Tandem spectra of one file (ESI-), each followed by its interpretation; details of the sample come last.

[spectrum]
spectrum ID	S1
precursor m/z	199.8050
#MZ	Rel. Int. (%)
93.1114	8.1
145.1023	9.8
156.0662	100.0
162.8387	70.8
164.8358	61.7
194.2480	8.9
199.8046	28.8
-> Likely inorganic or metal-containing ion. The spectrum may be mixed. RT = 313 s CE 35.

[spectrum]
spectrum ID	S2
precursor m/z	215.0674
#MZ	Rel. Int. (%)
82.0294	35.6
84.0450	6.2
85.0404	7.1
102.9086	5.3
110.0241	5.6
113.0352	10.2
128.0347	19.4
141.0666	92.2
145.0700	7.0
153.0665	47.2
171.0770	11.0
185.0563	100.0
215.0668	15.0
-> [M-H]- of C8H12N2O5; a weak lead is O=C1CCC(C(=O)NC(CO)C(=O)O)N1 or something close to it. Class: Carboxylic acids and derivatives. RT = 312 s CE 35.
Chance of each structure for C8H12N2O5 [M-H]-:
- O=C1CCC(C(=O)NC(CO)C(=O)O)N1, p=0.42
- not listed, p=0.58
Fragment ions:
- 82.0294 C4H4NO-
- 84.0450 C4H6NO-
- 85.0404 C3H5N2O-
- 110.0241 C5H4NO2-
- 113.0352 C4H5N2O2-
- 128.0347 C5H6NO3- (loss of C3H5NO2)
- 141.0666 C6H9N2O2- (loss of C2H2O3)
- 153.0665 C7H9N2O2- (loss of CH2O3)
- 171.0770 C7H11N2O3- (loss of CO2)
- 185.0563 C7H9N2O4- (loss of CH2O)
- 215.0668 precursor

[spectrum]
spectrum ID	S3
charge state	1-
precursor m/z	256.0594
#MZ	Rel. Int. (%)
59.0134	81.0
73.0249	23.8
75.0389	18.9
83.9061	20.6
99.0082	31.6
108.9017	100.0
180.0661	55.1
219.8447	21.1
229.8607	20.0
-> Likely inorganic or metal-containing ion. This scan alone may not settle the call. The spectrum may be mixed. RT = 333 s CE 35.

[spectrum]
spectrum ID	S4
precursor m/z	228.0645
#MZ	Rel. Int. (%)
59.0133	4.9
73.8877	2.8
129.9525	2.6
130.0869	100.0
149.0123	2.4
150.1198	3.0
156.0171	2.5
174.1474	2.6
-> Ranked ion formulas (unconfirmed): C6H15NO6P-, score 0.88. The first would be C6H16NO6P as [M-H]-. Under C6H15NO6P-: main product ions: 130.0869 C6H12NO2-, 59.0133 C2H3O2-. Neutral losses: H3PO4 to 130.0869. RT = 288 s CE 35.

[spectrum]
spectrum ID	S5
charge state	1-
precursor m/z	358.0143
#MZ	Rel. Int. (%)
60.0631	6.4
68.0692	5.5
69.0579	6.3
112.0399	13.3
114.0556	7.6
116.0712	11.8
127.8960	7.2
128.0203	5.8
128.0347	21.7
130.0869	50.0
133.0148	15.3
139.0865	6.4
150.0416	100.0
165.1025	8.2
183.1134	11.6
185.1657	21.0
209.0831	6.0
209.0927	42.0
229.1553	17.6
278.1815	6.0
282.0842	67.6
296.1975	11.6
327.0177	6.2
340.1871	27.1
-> No confident match or formula. The spectrum may be mixed. RT = 302 s CE 35.

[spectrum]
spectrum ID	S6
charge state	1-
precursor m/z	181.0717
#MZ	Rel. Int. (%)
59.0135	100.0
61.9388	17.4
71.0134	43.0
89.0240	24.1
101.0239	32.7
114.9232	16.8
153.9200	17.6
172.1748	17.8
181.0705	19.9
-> Likely Mannitol, OCC(O)C(O)C(O)C(O)CO or a close isomer (C6H14O6, [M-H]-). RT = 325 s CE 35.
Chance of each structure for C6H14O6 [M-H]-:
- Mannitol, OCC(O)C(O)C(O)C(O)CO, p=0.73
- 2-(hydroxymethyl)pentane-1,2,3,4,5-pentol, OCC(O)C(O)C(O)(CO)CO, p=0.04
- hexane-1,2,3,4,5,5-hexol, CC(O)(O)C(O)C(O)C(O)CO, p=0.03
- not listed, p=0.20
Fragment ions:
- 59.0135 C2H3O2-
- 71.0134 C3H3O2-
- 89.0240 C3H5O3- (loss of C3H8O3)
- 101.0239 C4H5O3- (loss of C2H8O3)
- 181.0705 precursor

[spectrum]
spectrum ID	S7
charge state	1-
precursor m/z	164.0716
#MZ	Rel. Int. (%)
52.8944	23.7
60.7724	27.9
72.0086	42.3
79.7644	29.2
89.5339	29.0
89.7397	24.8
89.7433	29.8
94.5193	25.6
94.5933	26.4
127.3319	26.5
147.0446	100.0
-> Ion C9H10NO2-, likely [M-H]- of C9H11NO2; structure open. Some main peaks are unassigned, so the spectrum may be mixed. RT = 305 s CE 35.

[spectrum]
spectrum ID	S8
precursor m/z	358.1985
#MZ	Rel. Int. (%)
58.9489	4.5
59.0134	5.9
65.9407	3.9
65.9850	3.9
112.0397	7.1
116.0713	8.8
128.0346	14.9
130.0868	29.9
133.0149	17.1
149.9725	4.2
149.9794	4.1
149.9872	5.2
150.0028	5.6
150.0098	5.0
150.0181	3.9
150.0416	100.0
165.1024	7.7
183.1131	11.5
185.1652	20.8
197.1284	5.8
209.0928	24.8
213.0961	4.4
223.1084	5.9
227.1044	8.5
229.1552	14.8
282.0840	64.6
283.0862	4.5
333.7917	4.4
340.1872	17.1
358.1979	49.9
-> Ion C16H28N3O6-, likely [M-H]- of C16H29N3O6; structure open. RT = 299 s CE 35.

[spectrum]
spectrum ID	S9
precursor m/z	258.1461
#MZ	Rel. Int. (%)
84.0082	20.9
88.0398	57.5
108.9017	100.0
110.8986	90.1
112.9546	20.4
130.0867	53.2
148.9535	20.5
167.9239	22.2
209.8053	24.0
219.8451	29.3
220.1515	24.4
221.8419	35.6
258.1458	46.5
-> Best ion formula, uncertain: C11H20N3O4-. Some main peaks are unassigned, so the spectrum may be mixed. The spectrum may be mixed. RT = 318 s CE 35.

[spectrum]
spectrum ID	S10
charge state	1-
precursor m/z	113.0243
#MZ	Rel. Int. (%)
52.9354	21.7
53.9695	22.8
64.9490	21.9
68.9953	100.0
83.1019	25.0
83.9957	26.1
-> The ion is C5H5O3-. This scan alone may not settle the call. Some main peaks are unassigned, so the spectrum may be mixed. RT = 329 s CE 35.

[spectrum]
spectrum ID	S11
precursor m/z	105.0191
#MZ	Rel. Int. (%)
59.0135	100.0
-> The ion is C3H5O4-. This scan alone may not settle the call. RT = 328 s CE 35.
Fragment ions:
- 59.0135 C2H3O2- (loss of CH2O2)

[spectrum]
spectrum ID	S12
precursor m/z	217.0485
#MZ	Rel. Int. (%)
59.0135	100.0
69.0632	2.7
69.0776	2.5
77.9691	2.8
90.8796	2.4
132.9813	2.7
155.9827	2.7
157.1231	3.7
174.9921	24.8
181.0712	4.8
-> Ion C6H14ClO6-, likely [M+Cl]- of C6H14O6; structure open. This ion alone may not settle the call. The spectrum may be mixed. RT = 318 s CE 35.
Fragment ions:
- 59.0135 C2H3O2-
- 181.0712 C6H13O6- (loss of HCl)

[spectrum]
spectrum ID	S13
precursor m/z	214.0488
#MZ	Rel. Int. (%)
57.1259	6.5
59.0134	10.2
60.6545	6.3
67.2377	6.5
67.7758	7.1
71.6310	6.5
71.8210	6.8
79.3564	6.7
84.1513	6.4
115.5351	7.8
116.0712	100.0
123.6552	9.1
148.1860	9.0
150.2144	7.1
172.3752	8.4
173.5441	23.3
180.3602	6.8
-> Best ion formula, uncertain: C5H13NO6P-. RT = 331 s CE 35.
Fragment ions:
- 59.0134 C2H3O2-
- 116.0712 C5H10NO2- (loss of H3PO4)

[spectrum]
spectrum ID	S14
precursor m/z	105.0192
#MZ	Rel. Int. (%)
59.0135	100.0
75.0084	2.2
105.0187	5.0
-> The ion is C3H5O4-. RT = 288 s CE 35.
Fragment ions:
- 59.0135 C2H3O2- (loss of CH2O2)
- 105.0187 precursor

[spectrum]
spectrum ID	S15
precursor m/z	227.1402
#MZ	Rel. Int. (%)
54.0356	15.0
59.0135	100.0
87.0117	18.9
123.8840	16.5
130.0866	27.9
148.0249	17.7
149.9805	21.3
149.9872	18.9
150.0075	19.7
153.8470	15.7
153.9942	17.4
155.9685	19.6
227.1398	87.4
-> Ranked ion formulas (unconfirmed): C11H19N2O3-, score 0.41. The spectrum may be mixed. RT = 318 s CE 35.

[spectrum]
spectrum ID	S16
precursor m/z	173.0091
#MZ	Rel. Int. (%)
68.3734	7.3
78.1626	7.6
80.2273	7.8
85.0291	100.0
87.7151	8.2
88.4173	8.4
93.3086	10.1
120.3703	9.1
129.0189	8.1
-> Best ion formula, uncertain: C6H5O6-. RT = 322 s CE 35.
Fragment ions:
- 85.0291 C4H5O2- (loss of C2O4)
- 129.0189 C5H5O4- (loss of CO2)

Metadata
Sample origin: Vibrio cholerae
Instrument: Thermo Fusion Orbitrap
Sample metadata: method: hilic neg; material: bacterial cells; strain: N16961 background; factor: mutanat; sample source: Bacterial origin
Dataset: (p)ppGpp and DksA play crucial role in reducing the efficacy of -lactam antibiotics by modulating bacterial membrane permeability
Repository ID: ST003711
